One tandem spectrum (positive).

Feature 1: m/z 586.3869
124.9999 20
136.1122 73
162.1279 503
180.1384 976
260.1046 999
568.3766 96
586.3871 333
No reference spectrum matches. Tentative formulas, best first: C31H57NO7P+ 0.82; C33H52N3O6+ 0.11. If right, neutral C31H56NO7P, [M+H]+. Assuming C31H57NO7P+: peaks explained: 568.3766 C31H55NO6P+, 260.1046 C11H19NO4P+, 180.1384 C11H18NO+, 162.1279 C11H16N+, 136.1122 C9H14N+. RT = 5.5 min

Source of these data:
Organism or sample type: Amycolatopsis
Mass spectrometer: Q-Exactive
Preparation in this study: Cell culture extracts analysed by LC-MS/MS on a Q-Exactive instrument.
Study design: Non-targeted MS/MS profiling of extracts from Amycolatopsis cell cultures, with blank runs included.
This injection: method: Q-Exactive LC-MS/MS; material: cell culture extract
Study: Amycolatopsis Extracts
